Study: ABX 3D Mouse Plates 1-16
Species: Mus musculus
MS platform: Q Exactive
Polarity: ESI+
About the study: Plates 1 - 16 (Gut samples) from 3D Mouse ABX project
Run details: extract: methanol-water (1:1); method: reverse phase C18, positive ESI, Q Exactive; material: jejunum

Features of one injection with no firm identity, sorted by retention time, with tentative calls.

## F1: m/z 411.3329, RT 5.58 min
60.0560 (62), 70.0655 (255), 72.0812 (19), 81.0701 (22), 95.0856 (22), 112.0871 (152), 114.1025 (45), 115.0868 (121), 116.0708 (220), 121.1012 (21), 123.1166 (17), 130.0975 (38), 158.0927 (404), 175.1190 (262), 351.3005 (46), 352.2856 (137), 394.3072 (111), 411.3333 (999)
A weak lead: FA 16:1 amide of arginine, C22H42N4O3, [M+H]+. Confidence 0.79.
Peak assignments: 70.0655 C4H8N+; 72.0812 C4H10N+; 81.0701 C6H9+; 95.0856 C7H11+; 112.0871 C5H10N3+; 114.1025 C5H12N3+; 115.0868 C5H11N2O+; 116.0708 C5H10NO2+; 121.1012 C9H13+; 123.1166 C9H15+; 130.0975 C5H12N3O+; 158.0927 C6H12N3O2+; 175.1190 C6H15N4O2+; 351.3005 C21H39N2O2+ loss of CH4N2O; 352.2856 C21H38NO3+ loss of CH5N3; 394.3072 C22H40N3O3+ loss of NH3; 411.3333 precursor

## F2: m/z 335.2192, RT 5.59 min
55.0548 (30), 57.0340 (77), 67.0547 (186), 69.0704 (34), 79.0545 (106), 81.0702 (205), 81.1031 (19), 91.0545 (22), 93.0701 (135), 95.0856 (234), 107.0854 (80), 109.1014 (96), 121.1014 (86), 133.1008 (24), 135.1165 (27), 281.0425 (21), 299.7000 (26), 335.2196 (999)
C18H32NaO4+; most likely C18H32O4 as [M+Na]+. No structure assigned. Confidence 0.75.
Peak assignments: 55.0548 C4H7+; 57.0340 C3H5O+; 67.0547 C5H7+; 69.0704 C5H9+; 79.0545 C6H7+; 81.0702 C6H9+; 91.0545 C7H7+; 93.0701 C7H9+; 95.0856 C7H11+; 107.0854 C8H11+; 109.1014 C8H13+; 121.1014 C9H13+; 133.1008 C10H13+; 135.1165 C10H15+; 335.2196 precursor

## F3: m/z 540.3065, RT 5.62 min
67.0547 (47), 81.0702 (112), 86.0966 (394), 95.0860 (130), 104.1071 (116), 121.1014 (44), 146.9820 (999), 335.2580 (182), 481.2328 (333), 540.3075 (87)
A weak lead: LPC 18:3, C26H48NO7P, [M+Na]+. Confidence 0.64.
Peak assignments: 67.0547 C5H7+; 81.0702 C6H9+; 86.0966 C5H12N+; 95.0860 C7H11+; 104.1071 C5H14NO+; 121.1014 C9H13+; 146.9820 C2H5NaO4P+; 335.2580 C21H35O3+; 481.2328 C23H39NaO7P+ loss of C3H9N; 540.3075 precursor

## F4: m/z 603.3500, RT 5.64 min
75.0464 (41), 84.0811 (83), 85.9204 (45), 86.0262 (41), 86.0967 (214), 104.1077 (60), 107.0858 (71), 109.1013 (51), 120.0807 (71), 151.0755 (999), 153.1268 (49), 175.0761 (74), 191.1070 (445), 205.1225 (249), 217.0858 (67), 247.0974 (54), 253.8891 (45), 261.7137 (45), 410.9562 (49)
Low-mass fragments fit 120.0807 C8H10N+, 109.1013 C8H13+, 107.0858 C8H11+, 104.1077 C5H14NO+, 86.0967 C5H12N+, 84.0811 C5H10N+. Commonly read as 86.0967 (leucine or isoleucine immonium), though other structures fit.

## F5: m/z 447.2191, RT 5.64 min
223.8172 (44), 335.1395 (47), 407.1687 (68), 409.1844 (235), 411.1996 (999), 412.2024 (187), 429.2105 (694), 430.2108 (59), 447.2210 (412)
Tentative composition C26H28FN4O2+. This scan alone may not settle the call. Confidence 0.78.
Peak assignments: 411.1996 C26H24FN4+ loss of 2 H2O; 429.2105 C26H26FN4O+ loss of H2O; 447.2210 precursor

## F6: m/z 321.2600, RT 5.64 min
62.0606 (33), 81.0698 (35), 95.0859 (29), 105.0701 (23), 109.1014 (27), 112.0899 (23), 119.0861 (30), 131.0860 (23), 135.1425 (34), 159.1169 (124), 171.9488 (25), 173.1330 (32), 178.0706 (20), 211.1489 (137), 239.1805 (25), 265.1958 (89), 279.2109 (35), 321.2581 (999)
Low-mass fragments fit 173.1330 C13H17+, 131.0860 C10H11+, 119.0861 C9H11+, 109.1014 C8H13+, 105.0701 C8H9+, 95.0859 C7H11+, 81.0698 C6H9+, 62.0606 C2H8NO+.

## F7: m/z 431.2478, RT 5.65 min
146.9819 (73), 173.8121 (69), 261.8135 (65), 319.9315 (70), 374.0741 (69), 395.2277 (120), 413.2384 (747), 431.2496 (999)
Tentative composition C28H32FN2O+. This scan alone may not settle the call. Confidence 0.87.
Peak assignments: 413.2384 C28H30FN2+ loss of H2O; 431.2496 precursor

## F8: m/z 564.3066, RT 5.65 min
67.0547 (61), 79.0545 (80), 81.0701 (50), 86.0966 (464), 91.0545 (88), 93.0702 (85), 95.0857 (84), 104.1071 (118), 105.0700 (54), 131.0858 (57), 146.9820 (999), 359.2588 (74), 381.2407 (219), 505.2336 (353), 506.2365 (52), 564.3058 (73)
Probably LPC 20:5, C28H48NO7P, as [M+Na]+. Confidence 0.81.
Peak assignments: 67.0547 C5H7+; 79.0545 C6H7+; 81.0701 C6H9+; 86.0966 C5H12N+; 91.0545 C7H7+; 93.0702 C7H9+; 95.0857 C7H11+; 104.1071 C5H14NO+; 105.0700 C8H9+; 131.0858 C10H11+; 146.9820 C2H5NaO4P+; 359.2588 C23H35O3+; 505.2336 C25H39NaO7P+ loss of C3H9N; 564.3058 precursor

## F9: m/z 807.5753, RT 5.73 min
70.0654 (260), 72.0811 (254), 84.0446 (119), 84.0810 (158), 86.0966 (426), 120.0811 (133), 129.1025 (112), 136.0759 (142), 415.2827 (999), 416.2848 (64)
Low-mass fragments fit 136.0759 C8H10NO+, 120.0811 C8H10N+, 86.0966 C5H12N+, 84.0810 C5H10N+, 84.0446 C4H6NO+, 72.0811 C4H10N+, 70.0654 C4H8N+. Commonly read as 86.0966 (leucine or isoleucine immonium), 84.0810 (lysine or pipecolate immonium), 70.0654 (proline immonium), though other structures fit.

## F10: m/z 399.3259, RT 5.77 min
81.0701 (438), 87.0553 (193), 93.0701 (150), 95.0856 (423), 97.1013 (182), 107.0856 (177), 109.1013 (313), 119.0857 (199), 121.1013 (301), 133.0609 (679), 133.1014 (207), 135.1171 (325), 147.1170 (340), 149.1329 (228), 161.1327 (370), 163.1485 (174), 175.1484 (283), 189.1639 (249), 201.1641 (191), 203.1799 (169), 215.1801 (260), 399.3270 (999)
C27H43O2+; most likely C27H46O4 as [M+H-2H2O]+. No structure assigned. Confidence 0.73.
Peak assignments: 81.0701 C6H9+; 93.0701 C7H9+; 95.0856 C7H11+; 97.1013 C7H13+; 107.0856 C8H11+; 109.1013 C8H13+; 119.0857 C9H11+; 121.1013 C9H13+; 133.1014 C10H13+; 135.1171 C10H15+; 147.1170 C11H15+; 149.1329 C11H17+; 161.1327 C12H17+; 163.1485 C12H19+; 175.1484 C13H19+; 189.1639 C14H21+; 201.1641 C15H21+; 203.1799 C15H23+; 215.1801 C16H23+; 399.3270 precursor
Candidates, with the chance of each: 0.10 3beta,7beta-Dihydroxy-5beta-cholestan-26-oic acid, CC(CCCC(C)C1CCC2C3C(O)CC4CC(O)CCC4(C)C3CCC12C)C(=O)O as [M+H-2H2O]+; 0.10 3-hydroxy-5-cholestenoic acid, CC(CCCC(C)C1CCC2C3CC=C4CC(O)CCC4(C)C3CCC12C)C(=O)O as [M+H-H2O]+; 0.80 none of these

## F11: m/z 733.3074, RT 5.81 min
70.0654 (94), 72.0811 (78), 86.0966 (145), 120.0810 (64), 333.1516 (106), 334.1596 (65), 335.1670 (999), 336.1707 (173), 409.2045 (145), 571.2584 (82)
Precursor loses C12H20O10 to 409.2045. Low-mass fragments fit 120.0810 C8H10N+, 86.0966 C5H12N+, 72.0811 C4H10N+, 70.0654 C4H8N+.

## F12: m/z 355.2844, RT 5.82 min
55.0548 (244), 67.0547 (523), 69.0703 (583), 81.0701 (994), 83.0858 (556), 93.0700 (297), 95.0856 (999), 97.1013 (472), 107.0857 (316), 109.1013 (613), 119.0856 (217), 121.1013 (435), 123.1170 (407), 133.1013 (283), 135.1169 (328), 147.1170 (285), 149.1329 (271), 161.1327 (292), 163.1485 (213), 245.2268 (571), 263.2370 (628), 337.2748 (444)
C21H39O4+; most likely C21H38O4 as [M+H]+. No structure assigned. Confidence 0.97.
Peak assignments: 55.0548 C4H7+; 67.0547 C5H7+; 69.0703 C5H9+; 81.0701 C6H9+; 83.0858 C6H11+; 93.0700 C7H9+; 95.0856 C7H11+; 97.1013 C7H13+; 107.0857 C8H11+; 109.1013 C8H13+; 119.0856 C9H11+; 121.1013 C9H13+; 123.1170 C9H15+; 133.1013 C10H13+; 135.1169 C10H15+; 147.1170 C11H15+; 149.1329 C11H17+; 161.1327 C12H17+; 163.1485 C12H19+; 245.2268 C18H29+; 263.2370 C18H31O+ loss of C3H8O3; 337.2748 C21H37O3+ loss of H2O

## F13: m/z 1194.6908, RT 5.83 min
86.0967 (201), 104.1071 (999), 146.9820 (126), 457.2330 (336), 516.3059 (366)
Low-mass fragments fit 104.1071 C5H14NO+, 86.0967 C5H12N+. Commonly read as 104.1071 (choline), 86.0967 (leucine or isoleucine immonium), though other structures fit.

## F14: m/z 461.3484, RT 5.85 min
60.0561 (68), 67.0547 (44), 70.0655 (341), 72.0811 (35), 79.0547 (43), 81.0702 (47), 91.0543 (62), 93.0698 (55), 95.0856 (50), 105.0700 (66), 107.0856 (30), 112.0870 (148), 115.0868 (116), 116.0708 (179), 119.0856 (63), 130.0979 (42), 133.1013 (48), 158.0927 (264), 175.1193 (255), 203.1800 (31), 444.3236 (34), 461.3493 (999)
Probably FA 20:4 amide of arginine, C26H44N4O3, as [M+H]+. Confidence 0.79.
Peak assignments: 67.0547 C5H7+; 70.0655 C4H8N+; 72.0811 C4H10N+; 79.0547 C6H7+; 81.0702 C6H9+; 91.0543 C7H7+; 93.0698 C7H9+; 95.0856 C7H11+; 105.0700 C8H9+; 107.0856 C8H11+; 112.0870 C5H10N3+; 115.0868 C5H11N2O+; 116.0708 C5H10NO2+; 119.0856 C9H11+; 130.0979 C5H12N3O+; 133.1013 C10H13+; 158.0927 C6H12N3O2+; 175.1193 C6H15N4O2+; 203.1800 C15H23+; 444.3236 C26H42N3O3+ loss of NH3; 461.3493 precursor

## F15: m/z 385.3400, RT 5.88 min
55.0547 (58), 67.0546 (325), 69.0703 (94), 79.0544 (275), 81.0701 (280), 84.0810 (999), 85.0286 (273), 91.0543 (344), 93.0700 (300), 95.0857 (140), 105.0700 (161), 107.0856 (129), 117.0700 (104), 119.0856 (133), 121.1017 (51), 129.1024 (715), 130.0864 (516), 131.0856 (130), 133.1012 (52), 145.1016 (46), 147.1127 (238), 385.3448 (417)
Tentative composition C22H45N2O3+. Confidence 0.77.
Peak assignments: 55.0547 C4H7+; 67.0546 C5H7+; 69.0703 C5H9+; 79.0544 C6H7+; 81.0701 C6H9+; 84.0810 C5H10N+; 85.0286 C4H5O2+; 91.0543 C7H7+; 93.0700 C7H9+; 95.0857 C7H11+; 105.0700 C8H9+; 107.0856 C8H11+; 117.0700 C9H9+; 119.0856 C9H11+; 121.1017 C9H13+; 130.0864 C6H12NO2+; 131.0856 C10H11+; 133.1012 C10H13+; 145.1016 C11H13+; 147.1127 C6H15N2O2+; 385.3448 precursor
Candidates for C22H44N2O3 [M+H]+, with the chance of each: 0.06 2-amino-6-(hexadecanoylamino)hexanoic acid, CCCCCCCCCCCCCCCC(=O)NCCCCC(N)C(=O)O; 0.05 Lys-C16:0, CCCCCCCCCCCCCCCC(=O)NC(CCCCN)C(=O)O; 0.89 none of these
